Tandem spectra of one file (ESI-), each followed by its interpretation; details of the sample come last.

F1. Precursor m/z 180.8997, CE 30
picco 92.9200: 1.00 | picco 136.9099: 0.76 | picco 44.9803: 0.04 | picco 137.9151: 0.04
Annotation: Likely inorganic or metal-containing ion. (p = 0.65). It comes off at 0.4 min.

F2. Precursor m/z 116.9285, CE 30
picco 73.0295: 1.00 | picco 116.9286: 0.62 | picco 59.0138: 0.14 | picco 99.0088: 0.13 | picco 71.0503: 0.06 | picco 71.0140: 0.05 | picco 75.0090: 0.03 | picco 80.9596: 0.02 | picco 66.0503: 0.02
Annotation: Formula: undetermined. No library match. The spectrum may be mixed. It comes off at 0.4 min.

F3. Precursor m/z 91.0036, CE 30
picco 44.9982: 1.00 [CHO2- (loss of CH2O2)]
Annotation: Composition C2H3O4-; not identified further. A better scan would help confirm this. (p = 0.94). It comes off at 0.4 min.

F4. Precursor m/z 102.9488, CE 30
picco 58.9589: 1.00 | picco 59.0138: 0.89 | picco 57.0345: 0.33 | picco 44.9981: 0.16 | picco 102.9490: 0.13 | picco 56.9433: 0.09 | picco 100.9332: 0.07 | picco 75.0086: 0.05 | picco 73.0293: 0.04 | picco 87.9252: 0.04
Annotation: Precursor loses CO2 to 58.9589. Formula: undetermined. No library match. It comes off at 0.4 min.

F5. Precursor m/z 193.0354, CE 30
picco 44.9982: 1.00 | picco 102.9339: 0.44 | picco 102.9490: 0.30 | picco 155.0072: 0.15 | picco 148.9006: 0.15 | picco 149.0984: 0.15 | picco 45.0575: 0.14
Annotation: Ion formula probably C6H9O7-. Some main peaks are unassigned, so the spectrum may be mixed. It comes off at 0.4 min.

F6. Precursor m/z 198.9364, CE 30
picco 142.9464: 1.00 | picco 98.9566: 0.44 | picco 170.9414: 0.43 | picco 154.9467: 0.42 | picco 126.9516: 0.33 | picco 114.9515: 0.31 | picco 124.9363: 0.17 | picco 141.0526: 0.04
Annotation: Likely inorganic or metal-containing ion. (p = 0.80). It comes off at 0.4 min.

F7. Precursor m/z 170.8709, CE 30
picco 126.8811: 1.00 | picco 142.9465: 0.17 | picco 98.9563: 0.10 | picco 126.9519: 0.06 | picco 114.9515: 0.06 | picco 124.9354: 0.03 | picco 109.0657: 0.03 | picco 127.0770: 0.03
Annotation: Likely inorganic or metal-containing ion. (p = 0.80). It comes off at 0.4 min.

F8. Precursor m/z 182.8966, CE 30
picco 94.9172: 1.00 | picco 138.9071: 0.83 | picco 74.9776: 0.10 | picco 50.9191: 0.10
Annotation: Likely inorganic or metal-containing ion. (p = 0.65). It comes off at 0.4 min.

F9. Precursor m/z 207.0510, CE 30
picco 161.0456: 1.00 [C6H9O5- (loss of CH2O2)] | picco 101.9410: 0.72 | picco 73.0295: 0.65 [C3H5O2-] | picco 145.9309: 0.48 | picco 117.9358: 0.41 | picco 162.9825: 0.27 | picco 59.0137: 0.25 [C2H3O2-] | picco 133.0505: 0.17 [C5H9O4- (loss of C2H2O3)] | picco 179.9364: 0.07 | picco 87.9254: 0.07 | picco 73.9462: 0.06 | picco 103.9202: 0.06 | picco 118.9934: 0.05 | picco 88.9332: 0.05 | picco 89.0246: 0.05 [C3H5O3-] | picco 61.9884: 0.04 | picco 106.9443: 0.04 | picco 101.0247: 0.04 | picco 131.0347: 0.03 | picco 162.9267: 0.03 | picco 163.8442: 0.02 | picco 64.0788: 0.02
Annotation: Composition C7H11O7-; not identified further. A better scan would help confirm this. (p = 0.98). It comes off at 0.4 min.

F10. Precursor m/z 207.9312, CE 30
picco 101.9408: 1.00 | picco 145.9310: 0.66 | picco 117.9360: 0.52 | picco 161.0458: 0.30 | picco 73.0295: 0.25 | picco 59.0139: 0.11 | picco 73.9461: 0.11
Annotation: Likely inorganic or metal-containing ion. (p = 0.80). It comes off at 0.4 min.

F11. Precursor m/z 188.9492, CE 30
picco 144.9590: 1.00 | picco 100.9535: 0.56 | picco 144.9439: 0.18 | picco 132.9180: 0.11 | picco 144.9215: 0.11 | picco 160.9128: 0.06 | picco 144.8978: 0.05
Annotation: Likely inorganic or metal-containing ion. (p = 0.80) The spectrum may be mixed. It comes off at 0.4 min.

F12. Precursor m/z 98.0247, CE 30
picco 98.0249: 1.00 [C4H4NO2- (precursor)] | picco 55.0189: 0.27 [C3H3O- (loss of HNCO)] | picco 71.0140: 0.14 [C3H3O2- (loss of HCN)] | picco 47.9904: 0.13
Annotation: Ion C4H4NO2-, likely [M-H]- of C4H5NO2; structure open. (p = 0.87). It comes off at 0.4 min.
Possible structures for C4H5NO2 [M-H]- (probability): 38% Succinimide, O=C1CCC(=O)N1; 5% Hymexazol, Cc1cc(O)no1; 3% 2-oxocyclopropane-1-carboxamide, NC(=O)C1CC1=O; 54% none of these

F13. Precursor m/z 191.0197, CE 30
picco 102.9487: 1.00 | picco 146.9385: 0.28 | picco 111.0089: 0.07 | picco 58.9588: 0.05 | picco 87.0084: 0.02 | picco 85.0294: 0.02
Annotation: Composition C6H7O7-; not identified further. Some main peaks are unassigned, so the spectrum may be mixed. The spectrum may be mixed. It comes off at 0.4 min.

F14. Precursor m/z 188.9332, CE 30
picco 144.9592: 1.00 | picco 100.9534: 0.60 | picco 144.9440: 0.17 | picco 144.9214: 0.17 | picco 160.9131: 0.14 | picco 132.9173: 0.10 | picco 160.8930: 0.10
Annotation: Likely inorganic or metal-containing ion. (p = 0.80) The spectrum may be mixed. It comes off at 0.4 min.

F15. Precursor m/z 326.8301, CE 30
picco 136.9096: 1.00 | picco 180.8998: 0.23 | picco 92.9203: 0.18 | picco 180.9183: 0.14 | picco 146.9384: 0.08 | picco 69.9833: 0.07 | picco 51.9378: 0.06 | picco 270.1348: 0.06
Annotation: Likely inorganic or metal-containing ion. (p = 0.80). It comes off at 0.4 min.

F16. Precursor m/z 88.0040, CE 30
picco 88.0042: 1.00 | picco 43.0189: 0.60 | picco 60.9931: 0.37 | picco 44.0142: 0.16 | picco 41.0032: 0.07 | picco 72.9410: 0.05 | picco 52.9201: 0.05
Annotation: Precursor loses HCN to 60.9931, CO2 to 44.0142. Low-mass fragments fit 41.0032 C2HO-. Formula: undetermined. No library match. It comes off at 0.4 min.

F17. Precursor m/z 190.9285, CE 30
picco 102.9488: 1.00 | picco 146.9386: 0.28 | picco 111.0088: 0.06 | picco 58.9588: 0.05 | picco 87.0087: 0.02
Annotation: Likely inorganic or metal-containing ion. (p = 0.80). It comes off at 0.4 min.

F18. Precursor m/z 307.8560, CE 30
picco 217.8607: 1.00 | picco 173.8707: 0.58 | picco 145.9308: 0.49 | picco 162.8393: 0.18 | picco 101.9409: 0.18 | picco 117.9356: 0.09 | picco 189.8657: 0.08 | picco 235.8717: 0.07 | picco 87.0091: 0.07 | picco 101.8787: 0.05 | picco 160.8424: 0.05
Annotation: Likely inorganic or metal-containing ion. (p = 0.80). It comes off at 0.4 min.

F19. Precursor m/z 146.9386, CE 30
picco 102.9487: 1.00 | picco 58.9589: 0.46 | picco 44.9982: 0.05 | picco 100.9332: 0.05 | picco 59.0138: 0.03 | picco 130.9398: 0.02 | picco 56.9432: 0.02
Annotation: Reads as iron adduct ion (FeC2H3O4-). (p = 0.97). It comes off at 0.4 min.

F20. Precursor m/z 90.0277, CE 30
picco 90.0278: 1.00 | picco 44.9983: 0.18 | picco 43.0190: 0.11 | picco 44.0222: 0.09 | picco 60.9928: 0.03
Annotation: Composition C3H5O3-; not identified further. The selected precursor is its M+1 isotope peak. (p = 0.97). It comes off at 0.4 min.

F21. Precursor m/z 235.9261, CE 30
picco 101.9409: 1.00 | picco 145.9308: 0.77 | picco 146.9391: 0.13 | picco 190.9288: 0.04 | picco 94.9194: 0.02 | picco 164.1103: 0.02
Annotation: Likely inorganic or metal-containing ion. (p = 0.80). It comes off at 0.4 min.

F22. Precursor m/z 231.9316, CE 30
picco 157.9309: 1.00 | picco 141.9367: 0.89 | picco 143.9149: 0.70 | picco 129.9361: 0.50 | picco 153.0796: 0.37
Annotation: Likely inorganic or metal-containing ion. (p = 0.65). It comes off at 0.4 min.

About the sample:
Organism: Lacticaseibacillus casei
Acquired on: Thermo Orbitrap Exploris 120
Medium: MRS
Treatment: hydrogen peroxide oxidative stress
Method: negative ion mode, reversed phase
Material: bacterial cells
Time: 2 hours
Dose: 1.5 mM
Genotype: evolved strain
Data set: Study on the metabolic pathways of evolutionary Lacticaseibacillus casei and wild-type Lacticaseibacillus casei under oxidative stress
